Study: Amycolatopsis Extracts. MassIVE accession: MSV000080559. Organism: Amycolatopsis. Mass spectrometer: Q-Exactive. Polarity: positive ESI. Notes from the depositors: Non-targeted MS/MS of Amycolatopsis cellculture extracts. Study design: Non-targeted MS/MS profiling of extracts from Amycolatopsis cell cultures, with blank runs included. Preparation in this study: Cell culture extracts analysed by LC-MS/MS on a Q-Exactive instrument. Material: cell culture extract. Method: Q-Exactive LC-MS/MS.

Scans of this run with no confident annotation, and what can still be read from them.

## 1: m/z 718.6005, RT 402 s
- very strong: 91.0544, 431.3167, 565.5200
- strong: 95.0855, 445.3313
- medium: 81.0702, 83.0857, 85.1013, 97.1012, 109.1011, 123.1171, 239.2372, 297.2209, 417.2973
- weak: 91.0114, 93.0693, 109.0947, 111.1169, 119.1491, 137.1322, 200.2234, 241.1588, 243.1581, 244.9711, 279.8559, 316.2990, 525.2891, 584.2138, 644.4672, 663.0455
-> [M+NH4]+ of C44H76O6; a weak lead is (2-hexadecanoyloxy-3-octadecanoyloxypropyl) benzoate, CCCCCCCCCCCCCCCCCC(=O)OCC(COC(=O)c1ccccc1)OC(=O)CCCCCCCCCCCCCCC or something close to it. Likely class: Glycerolipids.
Assigned peaks: 81.0702 = C6H9+ | 83.0857 = C6H11+ | 85.1013 = C6H13+ | 91.0544 = C7H7+ | 95.0855 = C7H11+ | 97.1012 = C7H13+ | 109.1011 = C8H13+ | 111.1169 = C8H15+ | 123.1171 = C9H15+ | 239.2372 = C16H31O+ | 241.1588 = C17H21O+ | 297.2209 = C21H29O+ | 431.3167 = C27H43O4+ | 445.3313 = C28H45O4+ | 565.5200 = C36H69O4+

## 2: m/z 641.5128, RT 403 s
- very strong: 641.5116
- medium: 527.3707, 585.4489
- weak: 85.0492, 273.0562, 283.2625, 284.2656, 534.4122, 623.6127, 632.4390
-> Tentative composition C39H70NaO5+. Another ion of the same compound would help confirm this.
Assigned peaks: 283.2625 = C18H35O2+ | 527.3707 = C31H52NaO5+ | 585.4489 = C35H62NaO5+ | 641.5116 = precursor

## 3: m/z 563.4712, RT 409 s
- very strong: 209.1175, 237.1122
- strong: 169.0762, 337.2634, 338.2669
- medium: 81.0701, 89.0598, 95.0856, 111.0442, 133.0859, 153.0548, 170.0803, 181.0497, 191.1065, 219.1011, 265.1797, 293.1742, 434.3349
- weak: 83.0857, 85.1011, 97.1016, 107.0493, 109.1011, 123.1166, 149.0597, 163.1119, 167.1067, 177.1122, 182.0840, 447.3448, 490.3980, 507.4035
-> By mass alone: 153.0548 C8H9O3+, 111.0442 C6H7O2+, 95.0856 C7H11+, 89.0598 C4H9O2+, 81.0701 C6H9+. No formula scored well. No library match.

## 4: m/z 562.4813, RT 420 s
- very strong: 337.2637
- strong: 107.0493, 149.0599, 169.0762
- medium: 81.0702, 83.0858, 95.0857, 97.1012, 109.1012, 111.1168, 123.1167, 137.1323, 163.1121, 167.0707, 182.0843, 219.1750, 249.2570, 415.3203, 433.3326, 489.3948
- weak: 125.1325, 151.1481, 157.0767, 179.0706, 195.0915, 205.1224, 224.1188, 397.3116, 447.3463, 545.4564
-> C35H64NO4+; most likely C35H60O4 as [M+NH4]+. No structure assigned.

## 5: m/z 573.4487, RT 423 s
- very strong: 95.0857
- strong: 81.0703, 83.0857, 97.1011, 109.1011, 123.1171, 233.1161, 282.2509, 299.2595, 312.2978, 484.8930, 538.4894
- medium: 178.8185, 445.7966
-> By mass alone: 123.1171 C9H15+, 109.1011 C8H13+, 97.1011 C7H13+, 95.0857 C7H11+, 83.0857 C6H11+, 81.0703 C6H9+. Candidate ion formulas, none certain: C31H61N2O7+ (61% of fragment height); C36H61O5+ (61% of fragment height). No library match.

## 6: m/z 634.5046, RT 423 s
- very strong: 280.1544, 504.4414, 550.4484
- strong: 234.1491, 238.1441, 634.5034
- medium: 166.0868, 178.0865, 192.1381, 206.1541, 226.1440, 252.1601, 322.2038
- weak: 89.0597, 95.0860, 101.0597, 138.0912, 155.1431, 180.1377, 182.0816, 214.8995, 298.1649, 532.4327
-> Candidate ion formulas, none certain: C38H68NO6+ (95% of fragment height); C35H72NO6S+ (100% of fragment height). Under C38H68NO6+: peaks explained: 550.4484 C33H60NO5+, 504.4414 C32H58NO3+, 298.1649 C15H24NO5+, 280.1544 C15H22NO4+, 252.1601 C14H22NO3+, 238.1441 C13H20NO3+, 234.1491 C14H20NO2+, 226.1440 C12H20NO3+, 206.1541 C13H20NO+, 192.1381 C12H18NO+, 178.0865 C10H12NO2+, 166.0868 C9H12NO2+, 155.1431 C10H19O+, 95.0860 C7H11+. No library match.

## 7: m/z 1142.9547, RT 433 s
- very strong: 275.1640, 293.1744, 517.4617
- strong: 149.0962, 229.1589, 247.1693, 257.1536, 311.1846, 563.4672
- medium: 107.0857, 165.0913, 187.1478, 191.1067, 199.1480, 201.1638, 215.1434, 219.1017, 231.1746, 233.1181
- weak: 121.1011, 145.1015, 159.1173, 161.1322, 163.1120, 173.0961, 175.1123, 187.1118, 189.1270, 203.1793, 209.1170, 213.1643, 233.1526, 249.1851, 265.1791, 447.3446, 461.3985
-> By mass alone: 149.0962 C10H13O+, 107.0857 C8H11+. No formula scored well. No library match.

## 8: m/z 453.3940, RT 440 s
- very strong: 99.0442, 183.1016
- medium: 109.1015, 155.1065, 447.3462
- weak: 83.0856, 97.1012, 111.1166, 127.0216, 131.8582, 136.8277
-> Tentative composition C28H53O4+.
Assigned peaks: 97.1012 = C7H13+ | 99.0442 = C5H7O2+ | 109.1015 = C8H13+ | 111.1166 = C8H15+ | 155.1065 = C9H15O2+ | 183.1016 = C10H15O3+

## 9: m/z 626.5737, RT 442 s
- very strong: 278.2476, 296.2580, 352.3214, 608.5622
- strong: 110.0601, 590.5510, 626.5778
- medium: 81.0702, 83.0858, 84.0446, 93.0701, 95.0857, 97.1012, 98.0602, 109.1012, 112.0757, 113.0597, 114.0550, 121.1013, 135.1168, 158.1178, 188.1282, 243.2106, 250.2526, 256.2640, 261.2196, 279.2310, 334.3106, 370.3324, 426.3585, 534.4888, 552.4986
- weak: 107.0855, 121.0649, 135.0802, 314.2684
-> Probably Cer 38:1;O4, C38H75NO5, as [M+H]+.
Assigned peaks: 81.0702 = C6H9+ | 83.0858 = C6H11+ | 84.0446 = C4H6NO+ | 93.0701 = C7H9+ | 95.0857 = C7H11+ | 97.1012 = C7H13+ | 98.0602 = C5H8NO+ | 107.0855 = C8H11+ | 109.1012 = C8H13+ | 110.0601 = C6H8NO+ | 112.0757 = C6H10NO+ | 113.0597 = C6H9O2+ | 114.0550 = C5H8NO2+ | 121.0649 = C8H9O+ | 121.1013 = C9H13+ | 135.0802 = C9H11O+ | 135.1168 = C10H15+ | 158.1178 = C8H16NO2+ | 188.1282 = C9H18NO3+ | 243.2106 = C18H27+ | 250.2526 = C17H32N+ | 256.2640 = C16H34NO+ | 278.2476 = C18H32NO+ | 279.2310 = C18H31O2+ | 296.2580 = C18H34NO2+ | 314.2684 = C18H36NO3+ | 334.3106 = C22H40NO+ | 352.3214 = C22H42NO2+ | 370.3324 = C22H44NO3+ | 426.3585 = C25H48NO4+ | 552.4986 = C34H66NO4+ | 590.5510 = C38H72NO3+ | 608.5622 = C38H74NO4+ | 626.5778 = precursor

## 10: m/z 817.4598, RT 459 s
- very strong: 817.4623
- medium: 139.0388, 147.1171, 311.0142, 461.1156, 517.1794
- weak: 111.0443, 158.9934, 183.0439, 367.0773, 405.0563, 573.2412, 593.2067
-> By mass alone: 147.1171 C11H15+, 111.0443 C6H7O2+. No formula scored well. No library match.

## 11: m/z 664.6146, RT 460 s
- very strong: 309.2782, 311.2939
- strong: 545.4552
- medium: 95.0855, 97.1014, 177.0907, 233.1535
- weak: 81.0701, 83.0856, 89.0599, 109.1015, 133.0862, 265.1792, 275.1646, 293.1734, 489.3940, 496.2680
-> By mass alone: 97.1014 C7H13+, 95.0855 C7H11+. No formula scored well. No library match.

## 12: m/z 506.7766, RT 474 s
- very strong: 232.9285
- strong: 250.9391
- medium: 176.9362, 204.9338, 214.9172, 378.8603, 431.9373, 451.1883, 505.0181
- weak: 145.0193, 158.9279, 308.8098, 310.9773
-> Reads as inorganic or metal-containing ion.
